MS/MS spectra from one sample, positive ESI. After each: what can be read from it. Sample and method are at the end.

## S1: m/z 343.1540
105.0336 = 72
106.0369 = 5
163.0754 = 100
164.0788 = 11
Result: Tentatively Di(propylene glycol) dibenzoate, CC(COCC(C)OC(=O)c1ccccc1)OC(=O)c1ccccc1 (C20H22O5, [M+H]+). Class: Benzene and substituted derivatives. (p = 0.61). Retention 339 s.
Structure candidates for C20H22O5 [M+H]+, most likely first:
- Di(propylene glycol) dibenzoate, CC(COCC(C)OC(=O)c1ccccc1)OC(=O)c1ccccc1, p=61%
- 2-(2-benzoyloxypropoxy)propyl benzoate, CC(COC(=O)c1ccccc1)OCC(C)OC(=O)c1ccccc1, p=11%
- 3-(3-benzoyloxypropoxy)propyl benzoate, O=C(OCCCOCCCOC(=O)c1ccccc1)c1ccccc1, p=10%
- 2-(1-benzoyloxypropan-2-yloxy)propyl benzoate, CC(COC(=O)c1ccccc1)OC(C)COC(=O)c1ccccc1, p=9%
- none of these, p=9%
Peak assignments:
- 163.0754: C10H11O2+
- 105.0336: C7H5O+

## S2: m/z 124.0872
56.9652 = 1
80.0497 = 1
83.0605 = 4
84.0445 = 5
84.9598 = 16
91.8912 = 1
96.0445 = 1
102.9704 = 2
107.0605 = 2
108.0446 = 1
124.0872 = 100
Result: Tentative composition C6H10N3+. The call may need more than this one scan. Retention 342 s.

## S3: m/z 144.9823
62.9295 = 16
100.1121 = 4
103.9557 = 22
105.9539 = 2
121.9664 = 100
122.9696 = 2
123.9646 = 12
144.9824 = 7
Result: Reads as inorganic or metal-containing ion. (p = 0.80). Retention 343 s.

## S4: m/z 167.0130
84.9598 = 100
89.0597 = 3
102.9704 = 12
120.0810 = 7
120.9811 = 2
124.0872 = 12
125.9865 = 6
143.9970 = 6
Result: Likely calcium adduct ion: CaC5H7N2O2+. (p = 0.86). Retention 346 s.

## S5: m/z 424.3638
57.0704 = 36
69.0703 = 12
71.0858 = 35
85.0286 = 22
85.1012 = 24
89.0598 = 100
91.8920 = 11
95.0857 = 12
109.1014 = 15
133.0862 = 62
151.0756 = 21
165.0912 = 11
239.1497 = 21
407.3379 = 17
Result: [M+NH4]+ of C22H46O6; a weak lead is Laureth-5, CCCCCCCCCCCCOCCOCCOCCOCCOCCO or something close to it. Class: Organooxygen compounds. (p = 0.65). Retention 346 s.
Structure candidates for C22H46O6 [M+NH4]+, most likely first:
- Laureth-5, CCCCCCCCCCCCOCCOCCOCCOCCOCCO, p=65%
- none of these, p=35%
Peak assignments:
- 407.3379: C22H47O6+ loss of NH3
- 239.1497: C10H23O6+
- 165.0912: C10H13O2+
- 151.0756: C9H11O2+
- 109.1014: C8H13+
- 95.0857: C7H11+
- 85.1012: C6H13+
- 85.0286: C4H5O2+
- 71.0858: C5H11+
- 69.0703: C5H9+
- 57.0704: C4H9+

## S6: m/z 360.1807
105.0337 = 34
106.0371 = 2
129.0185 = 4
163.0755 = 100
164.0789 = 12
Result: Tentatively Di(propylene glycol) dibenzoate, CC(COCC(C)OC(=O)c1ccccc1)OC(=O)c1ccccc1 (C20H22O5, [M+NH4]+). Class: Benzene and substituted derivatives. (p = 0.63). Retention 348 s.
Structure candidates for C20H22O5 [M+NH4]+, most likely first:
- Di(propylene glycol) dibenzoate, CC(COCC(C)OC(=O)c1ccccc1)OC(=O)c1ccccc1, p=63%
- 2-(2-benzoyloxypropoxy)propyl benzoate, CC(COC(=O)c1ccccc1)OCC(C)OC(=O)c1ccccc1, p=14%
- 2-(1-benzoyloxypropan-2-yloxy)propyl benzoate, CC(COC(=O)c1ccccc1)OC(C)COC(=O)c1ccccc1, p=6%
- 3-(3-benzoyloxypropoxy)propyl benzoate, O=C(OCCCOCCCOC(=O)c1ccccc1)c1ccccc1, p=4%
- none of these, p=13%
Peak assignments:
- 163.0755: C10H11O2+
- 105.0337: C7H5O+

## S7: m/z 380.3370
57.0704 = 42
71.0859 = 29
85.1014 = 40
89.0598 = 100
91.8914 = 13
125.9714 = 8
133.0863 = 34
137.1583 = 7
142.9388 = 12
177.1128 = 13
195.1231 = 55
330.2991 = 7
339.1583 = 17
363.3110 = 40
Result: Likely 3,6,9,12-Tetraoxatetracosan-1-ol, CCCCCCCCCCCCOCCOCCOCCOCCO or a close isomer (C20H42O5, [M+NH4]+). Class: Organooxygen compounds. (p = 0.77). Retention 348 s.
Structure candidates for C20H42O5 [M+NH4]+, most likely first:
- 3,6,9,12-Tetraoxatetracosan-1-ol, CCCCCCCCCCCCOCCOCCOCCOCCO, p=77%
- 2-[2-[2-[2-(5-methylundecoxy)ethoxy]ethoxy]ethoxy]ethanol, CCCCCCC(C)CCCCOCCOCCOCCOCCO, p=5%
- none of these, p=18%
Peak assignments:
- 363.3110: C20H43O5+ loss of NH3
- 195.1231: C8H19O5+
- 85.1014: C6H13+
- 71.0859: C5H11+
- 57.0704: C4H9+

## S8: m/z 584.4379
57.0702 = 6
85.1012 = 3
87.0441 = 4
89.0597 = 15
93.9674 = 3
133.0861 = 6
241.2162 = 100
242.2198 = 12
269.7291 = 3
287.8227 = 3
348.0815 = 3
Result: C29H62NO10+; most likely C29H58O10 as [M+NH4]+. No structure assigned. Class: Fatty Acyls. This scan alone may not settle the call. (p = 0.83). Retention 349 s.
Structure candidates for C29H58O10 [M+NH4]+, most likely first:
- CC(C)CCCCCCCCCC(=O)OCCOCCOCCOCCOCCOCCOCCOCCO, p=21%
- CCCCCCCCCCCCC(=O)OCCOCCOCCOCCOCCOCCOCCOCCO (in silico), p=10%
- none of these, p=69%
Peak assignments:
- 241.2162: C15H29O2+
- 133.0861: C6H13O3+
- 89.0597: C4H9O2+
- 87.0441: C4H7O2+
- 57.0702: C4H9+

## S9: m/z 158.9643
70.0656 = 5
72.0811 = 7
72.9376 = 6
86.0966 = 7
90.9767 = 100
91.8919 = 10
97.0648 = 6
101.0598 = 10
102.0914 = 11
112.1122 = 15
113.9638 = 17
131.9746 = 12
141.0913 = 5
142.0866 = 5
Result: Reads as inorganic or metal-containing ion. This scan alone may not settle the call. (p = 0.78). Retention 350 s.

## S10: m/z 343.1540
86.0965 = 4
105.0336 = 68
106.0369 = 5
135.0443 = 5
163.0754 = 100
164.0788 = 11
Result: Tentatively Di(propylene glycol) dibenzoate, CC(COCC(C)OC(=O)c1ccccc1)OC(=O)c1ccccc1 (C20H22O5, [M+H]+). Class: Benzene and substituted derivatives. (p = 0.61). Retention 351 s.
Structure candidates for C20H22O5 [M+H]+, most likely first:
- Di(propylene glycol) dibenzoate, CC(COCC(C)OC(=O)c1ccccc1)OC(=O)c1ccccc1, p=61%
- 2-(2-benzoyloxypropoxy)propyl benzoate, CC(COC(=O)c1ccccc1)OCC(C)OC(=O)c1ccccc1, p=11%
- 3-(3-benzoyloxypropoxy)propyl benzoate, O=C(OCCCOCCCOC(=O)c1ccccc1)c1ccccc1, p=10%
- 2-(1-benzoyloxypropan-2-yloxy)propyl benzoate, CC(COC(=O)c1ccccc1)OC(C)COC(=O)c1ccccc1, p=9%
- none of these, p=9%
Peak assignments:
- 163.0754: C10H11O2+
- 135.0443: C8H7O2+
- 105.0336: C7H5O+

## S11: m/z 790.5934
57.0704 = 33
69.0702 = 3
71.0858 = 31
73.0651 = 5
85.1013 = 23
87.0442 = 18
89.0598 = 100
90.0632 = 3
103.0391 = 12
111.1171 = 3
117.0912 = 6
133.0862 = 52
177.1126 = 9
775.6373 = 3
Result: Low-mass fragments fit 133.0862 C6H13O3+, 117.0912 C6H13O2+, 103.0391 C4H7O3+, 89.0598 C4H9O2+, 87.0442 C4H7O2+, 85.1013 C6H13+, 73.0651 C4H9O+, 71.0858 C5H11+, 57.0704 C4H9+. Possible markers: 133.0862 (polyethylene glycol unit), 89.0598 (polyethylene glycol unit). Retention 351 s.

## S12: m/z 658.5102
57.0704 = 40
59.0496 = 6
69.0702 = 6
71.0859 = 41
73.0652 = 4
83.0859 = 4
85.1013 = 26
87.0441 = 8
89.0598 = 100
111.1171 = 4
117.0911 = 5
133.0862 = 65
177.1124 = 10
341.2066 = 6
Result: [M+NH4]+ of C33H68O11; a weak lead is C13-Alcohol-10-ethoxylate, CCCCCCCCCCCCCOCCOCCOCCOCCOCCOCCOCCOCCOCCOCCO or something close to it. Class: Organooxygen compounds. (p = 0.52). Retention 352 s.
Structure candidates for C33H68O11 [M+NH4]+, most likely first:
- C13-Alcohol-10-ethoxylate, CCCCCCCCCCCCCOCCOCCOCCOCCOCCOCCOCCOCCOCCOCCO, p=38%
- CC(C)CCCCCCCCCCOCCOCCOCCOCCOCCOCCOCCOCCOCCOCCO, p=4%
- none of these, p=58%
Peak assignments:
- 177.1124: C8H17O4+
- 133.0862: C6H13O3+
- 117.0911: C6H13O2+
- 111.1171: C8H15+
- 89.0598: C4H9O2+
- 87.0441: C4H7O2+
- 85.1013: C6H13+
- 83.0859: C6H11+
- 73.0652: C4H9O+
- 71.0859: C5H11+
- 69.0702: C5H9+
- 59.0496: C3H7O+
- 57.0704: C4H9+

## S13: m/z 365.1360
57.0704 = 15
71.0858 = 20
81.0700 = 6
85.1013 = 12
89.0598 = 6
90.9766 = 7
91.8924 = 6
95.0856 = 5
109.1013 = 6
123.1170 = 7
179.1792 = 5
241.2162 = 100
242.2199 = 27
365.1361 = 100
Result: Tentative composition C20H22NaO5+. This scan alone may not settle the call. Retention 353 s.

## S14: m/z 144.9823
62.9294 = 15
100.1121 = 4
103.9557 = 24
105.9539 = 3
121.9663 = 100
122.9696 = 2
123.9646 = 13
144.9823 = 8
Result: Reads as inorganic or metal-containing ion. (p = 0.80). Retention 354 s.

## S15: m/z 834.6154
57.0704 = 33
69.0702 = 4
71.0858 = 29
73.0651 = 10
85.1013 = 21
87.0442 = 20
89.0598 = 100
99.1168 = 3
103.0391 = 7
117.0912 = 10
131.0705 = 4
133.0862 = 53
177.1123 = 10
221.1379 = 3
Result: C41H88NO15+; most likely C41H84O15 as [M+NH4]+. No structure assigned. Class: Organooxygen compounds. (p = 0.83). Retention 354 s.
Structure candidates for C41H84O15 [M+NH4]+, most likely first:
- CCCCCCCCCCCCCOCCOCCOCCOCCOCCOCCOCCOCCOCCOCCOCCOCCOCCOCCO, p=28%
- CC(C)CCCCCCCCCCOCCOCCOCCOCCOCCOCCOCCOCCOCCOCCOCCOCCOCCOCCO, p=6%
- none of these, p=66%
Peak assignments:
- 177.1123: C8H17O4+
- 133.0862: C6H13O3+
- 131.0705: C6H11O3+
- 117.0912: C6H13O2+
- 103.0391: C4H7O3+
- 89.0598: C4H9O2+
- 87.0442: C4H7O2+
- 85.1013: C6H13+
- 73.0651: C4H9O+
- 71.0858: C5H11+
- 69.0702: C5H9+
- 57.0704: C4H9+

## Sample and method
Organism or sample type: Homo sapiens
Mass spectrometer: Q Exactive
Study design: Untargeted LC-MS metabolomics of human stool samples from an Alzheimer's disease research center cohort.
Material: stool
Title: U19 Stanford ADRC Samples
Tags: metabolomics, stool samples
